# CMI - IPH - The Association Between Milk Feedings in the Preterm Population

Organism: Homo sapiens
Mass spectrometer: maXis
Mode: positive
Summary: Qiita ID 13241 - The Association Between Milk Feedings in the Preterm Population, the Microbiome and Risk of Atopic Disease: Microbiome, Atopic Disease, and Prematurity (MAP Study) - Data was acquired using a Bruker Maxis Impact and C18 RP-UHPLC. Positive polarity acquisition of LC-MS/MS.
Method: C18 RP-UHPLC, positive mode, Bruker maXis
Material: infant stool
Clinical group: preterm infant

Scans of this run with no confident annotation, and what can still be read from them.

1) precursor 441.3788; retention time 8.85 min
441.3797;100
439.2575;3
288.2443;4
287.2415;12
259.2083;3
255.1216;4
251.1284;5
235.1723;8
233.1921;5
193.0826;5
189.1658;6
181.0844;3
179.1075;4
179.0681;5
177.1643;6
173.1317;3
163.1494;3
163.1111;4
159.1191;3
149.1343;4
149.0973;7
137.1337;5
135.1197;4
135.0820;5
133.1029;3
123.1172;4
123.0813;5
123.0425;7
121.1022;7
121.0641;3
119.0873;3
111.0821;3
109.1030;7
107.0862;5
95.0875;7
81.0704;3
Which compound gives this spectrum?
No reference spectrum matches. No formula scored well. By mass alone: 123.1172 C9H15+, 123.0813 C8H11O+, 107.0862 C8H11+, 81.0704 C6H9+.

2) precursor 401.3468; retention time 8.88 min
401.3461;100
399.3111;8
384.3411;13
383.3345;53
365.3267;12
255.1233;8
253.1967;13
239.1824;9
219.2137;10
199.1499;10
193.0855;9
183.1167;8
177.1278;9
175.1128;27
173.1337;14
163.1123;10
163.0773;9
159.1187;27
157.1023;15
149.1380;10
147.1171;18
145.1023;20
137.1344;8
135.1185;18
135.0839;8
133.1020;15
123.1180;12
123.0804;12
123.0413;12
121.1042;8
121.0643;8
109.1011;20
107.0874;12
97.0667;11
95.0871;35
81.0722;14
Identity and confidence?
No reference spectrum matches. No formula scored well. Mass differences fit H2O to 383.3345, 2 H2O to 365.3267. By mass alone: 163.1123 C11H15O+, 147.1171 C11H15+, 133.1020 C10H13+, 109.1011 C8H13+.

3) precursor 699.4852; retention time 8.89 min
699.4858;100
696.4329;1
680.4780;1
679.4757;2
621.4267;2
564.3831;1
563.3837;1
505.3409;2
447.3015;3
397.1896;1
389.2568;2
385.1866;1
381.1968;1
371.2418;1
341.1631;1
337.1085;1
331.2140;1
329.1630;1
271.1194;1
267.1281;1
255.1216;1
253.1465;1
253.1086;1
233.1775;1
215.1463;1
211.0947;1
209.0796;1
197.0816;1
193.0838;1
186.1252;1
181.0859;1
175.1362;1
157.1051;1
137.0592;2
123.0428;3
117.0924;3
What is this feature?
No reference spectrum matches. No formula scored well. Mass differences fit HF to 679.4757.

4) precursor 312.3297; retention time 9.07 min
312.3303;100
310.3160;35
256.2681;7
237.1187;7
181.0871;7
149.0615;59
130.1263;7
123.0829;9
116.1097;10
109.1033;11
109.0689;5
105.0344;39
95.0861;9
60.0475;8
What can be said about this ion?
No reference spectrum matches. No formula scored well. Mass differences fit C4H8 to 256.2681. By mass alone: 95.0861 C7H11+.

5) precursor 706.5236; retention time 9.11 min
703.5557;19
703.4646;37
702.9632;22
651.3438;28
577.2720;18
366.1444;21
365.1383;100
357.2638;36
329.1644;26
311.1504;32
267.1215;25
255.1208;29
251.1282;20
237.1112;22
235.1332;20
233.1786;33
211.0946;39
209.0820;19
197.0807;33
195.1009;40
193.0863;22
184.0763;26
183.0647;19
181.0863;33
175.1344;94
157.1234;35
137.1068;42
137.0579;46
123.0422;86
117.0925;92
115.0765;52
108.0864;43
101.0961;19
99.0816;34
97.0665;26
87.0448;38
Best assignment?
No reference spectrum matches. No formula scored well. By mass alone: 137.1068 C8H13N2+, 87.0448 C4H7O2+.

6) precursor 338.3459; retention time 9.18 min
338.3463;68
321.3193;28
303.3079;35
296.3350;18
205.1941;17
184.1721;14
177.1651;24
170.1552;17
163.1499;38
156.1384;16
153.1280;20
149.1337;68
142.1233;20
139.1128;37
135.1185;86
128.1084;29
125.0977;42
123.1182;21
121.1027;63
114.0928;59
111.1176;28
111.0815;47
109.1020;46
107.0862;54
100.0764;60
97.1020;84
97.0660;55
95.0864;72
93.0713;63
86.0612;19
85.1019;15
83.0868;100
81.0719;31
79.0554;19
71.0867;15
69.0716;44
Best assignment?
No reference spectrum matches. No formula scored well. Mass differences fit NH3 to 321.3193, H2O + NH3 to 303.3079, C2H2O to 296.3350. By mass alone: 111.1176 C8H15+, 109.1020 C8H13+, 107.0862 C8H11+, 100.0764 C5H10NO+, 97.1020 C7H13+, 95.0864 C7H11+, 85.1019 C6H13+.

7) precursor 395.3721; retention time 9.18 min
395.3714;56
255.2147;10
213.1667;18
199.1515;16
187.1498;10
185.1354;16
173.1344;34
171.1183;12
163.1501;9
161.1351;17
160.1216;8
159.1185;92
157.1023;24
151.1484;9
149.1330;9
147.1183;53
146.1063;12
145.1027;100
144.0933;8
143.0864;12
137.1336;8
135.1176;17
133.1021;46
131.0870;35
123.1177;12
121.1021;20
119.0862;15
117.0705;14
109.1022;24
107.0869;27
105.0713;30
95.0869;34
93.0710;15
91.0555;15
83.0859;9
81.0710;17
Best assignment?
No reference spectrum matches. No formula scored well. By mass alone: 151.1484 C11H19+, 149.1330 C11H17+, 143.0864 C11H11+, 135.1176 C10H15+, 133.1021 C10H13+, 123.1177 C9H15+, 121.1021 C9H13+, 119.0862 C9H11+, 117.0705 C9H9+, 83.0859 C6H11+.

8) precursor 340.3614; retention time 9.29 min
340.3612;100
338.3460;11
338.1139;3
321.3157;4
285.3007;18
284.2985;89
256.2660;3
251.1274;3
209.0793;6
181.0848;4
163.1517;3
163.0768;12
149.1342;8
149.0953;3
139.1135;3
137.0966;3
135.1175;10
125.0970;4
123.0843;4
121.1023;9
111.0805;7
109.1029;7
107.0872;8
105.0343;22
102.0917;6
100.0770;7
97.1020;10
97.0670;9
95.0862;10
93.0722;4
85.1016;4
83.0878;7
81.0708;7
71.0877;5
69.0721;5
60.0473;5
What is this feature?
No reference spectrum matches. No formula scored well. Mass differences fit C4H8 to 284.2985. By mass alone: 135.1175 C10H15+, 102.0917 C5H12NO+, 97.1020 C7H13+, 95.0862 C7H11+, 81.0708 C6H9+.

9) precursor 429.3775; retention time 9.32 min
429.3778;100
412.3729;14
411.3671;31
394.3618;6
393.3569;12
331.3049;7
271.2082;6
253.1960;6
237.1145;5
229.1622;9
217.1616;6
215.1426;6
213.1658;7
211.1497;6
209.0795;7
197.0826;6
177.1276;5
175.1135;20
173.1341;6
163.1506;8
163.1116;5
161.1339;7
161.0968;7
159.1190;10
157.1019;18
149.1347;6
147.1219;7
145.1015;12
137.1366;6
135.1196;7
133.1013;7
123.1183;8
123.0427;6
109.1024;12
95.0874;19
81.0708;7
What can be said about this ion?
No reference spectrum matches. No formula scored well. Mass differences fit H2O to 411.3671, 2 H2O to 393.3569. By mass alone: 157.1019 C12H13+, 145.1015 C11H13+, 133.1013 C10H13+, 81.0708 C6H9+.

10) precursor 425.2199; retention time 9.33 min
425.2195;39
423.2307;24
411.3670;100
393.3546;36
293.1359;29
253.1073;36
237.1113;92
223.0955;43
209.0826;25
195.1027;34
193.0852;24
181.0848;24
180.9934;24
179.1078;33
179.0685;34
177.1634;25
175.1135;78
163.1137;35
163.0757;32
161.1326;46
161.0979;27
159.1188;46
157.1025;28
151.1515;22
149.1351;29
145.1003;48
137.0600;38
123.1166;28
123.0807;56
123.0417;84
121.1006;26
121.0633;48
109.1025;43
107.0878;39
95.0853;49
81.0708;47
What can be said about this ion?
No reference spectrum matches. No formula scored well. By mass alone: 161.1326 C12H17+, 123.1166 C9H15+, 123.0807 C8H11O+, 121.1006 C9H13+, 95.0853 C7H11+, 81.0708 C6H9+.

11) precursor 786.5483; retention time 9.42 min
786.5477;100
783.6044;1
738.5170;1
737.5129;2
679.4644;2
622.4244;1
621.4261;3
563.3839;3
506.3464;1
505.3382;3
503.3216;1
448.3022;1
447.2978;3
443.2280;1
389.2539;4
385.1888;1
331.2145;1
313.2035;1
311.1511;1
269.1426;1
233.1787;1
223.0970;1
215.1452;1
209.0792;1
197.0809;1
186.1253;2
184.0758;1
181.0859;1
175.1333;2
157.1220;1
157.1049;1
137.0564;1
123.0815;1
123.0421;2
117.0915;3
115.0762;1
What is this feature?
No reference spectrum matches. No formula scored well. By mass alone: 117.0915 C6H13O2+, 115.0762 C6H11O2+.

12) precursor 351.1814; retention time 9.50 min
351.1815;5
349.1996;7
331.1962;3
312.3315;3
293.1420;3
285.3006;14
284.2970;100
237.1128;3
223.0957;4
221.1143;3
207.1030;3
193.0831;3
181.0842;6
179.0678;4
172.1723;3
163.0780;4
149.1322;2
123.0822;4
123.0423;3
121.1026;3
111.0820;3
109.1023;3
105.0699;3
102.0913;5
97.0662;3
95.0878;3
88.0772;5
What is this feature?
Ion formula probably C19H27O6+. The call may need more than this one scan. Much of the strong signal is not assigned to this ion.

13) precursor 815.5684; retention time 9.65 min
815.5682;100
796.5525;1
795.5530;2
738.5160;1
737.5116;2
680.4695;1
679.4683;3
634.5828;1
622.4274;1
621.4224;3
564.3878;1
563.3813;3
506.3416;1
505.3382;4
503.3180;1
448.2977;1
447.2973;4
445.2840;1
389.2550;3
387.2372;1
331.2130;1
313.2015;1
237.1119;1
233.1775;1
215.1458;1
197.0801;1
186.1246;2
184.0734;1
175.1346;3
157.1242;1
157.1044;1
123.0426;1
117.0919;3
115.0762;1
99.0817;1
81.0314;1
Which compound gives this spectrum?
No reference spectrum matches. No formula scored well. By mass alone: 117.0919 C6H13O2+, 115.0762 C6H11O2+.

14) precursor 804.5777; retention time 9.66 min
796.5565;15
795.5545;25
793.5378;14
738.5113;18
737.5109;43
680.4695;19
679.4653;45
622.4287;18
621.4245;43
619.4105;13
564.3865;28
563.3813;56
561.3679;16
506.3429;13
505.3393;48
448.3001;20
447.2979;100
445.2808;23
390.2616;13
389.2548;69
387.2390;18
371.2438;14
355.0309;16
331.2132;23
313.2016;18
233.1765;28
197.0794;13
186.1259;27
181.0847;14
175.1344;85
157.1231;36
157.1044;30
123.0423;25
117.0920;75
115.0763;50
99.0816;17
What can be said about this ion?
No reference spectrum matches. No formula scored well. By mass alone: 157.1231 C9H17O2+, 115.0763 C6H11O2+.

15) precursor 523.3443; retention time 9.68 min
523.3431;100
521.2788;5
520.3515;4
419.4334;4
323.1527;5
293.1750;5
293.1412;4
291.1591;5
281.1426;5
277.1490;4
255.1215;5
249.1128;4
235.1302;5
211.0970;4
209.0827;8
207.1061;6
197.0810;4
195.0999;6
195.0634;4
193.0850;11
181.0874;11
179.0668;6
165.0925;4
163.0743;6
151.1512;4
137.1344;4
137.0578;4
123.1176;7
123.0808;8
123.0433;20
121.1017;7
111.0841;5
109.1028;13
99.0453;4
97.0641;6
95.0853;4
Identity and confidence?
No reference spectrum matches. No formula scored well. By mass alone: 123.1176 C9H15+, 123.0808 C8H11O+, 121.1017 C9H13+, 95.0853 C7H11+.

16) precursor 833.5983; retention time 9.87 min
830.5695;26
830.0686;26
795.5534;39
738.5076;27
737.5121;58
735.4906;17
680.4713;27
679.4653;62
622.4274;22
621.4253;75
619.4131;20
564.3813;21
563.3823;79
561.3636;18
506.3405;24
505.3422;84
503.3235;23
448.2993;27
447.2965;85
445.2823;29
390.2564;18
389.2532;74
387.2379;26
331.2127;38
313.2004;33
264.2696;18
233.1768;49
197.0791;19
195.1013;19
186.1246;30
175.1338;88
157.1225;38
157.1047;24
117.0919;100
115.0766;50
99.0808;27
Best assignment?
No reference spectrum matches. No formula scored well. By mass alone: 157.1225 C9H17O2+, 117.0919 C6H13O2+, 99.0808 C6H11O+.
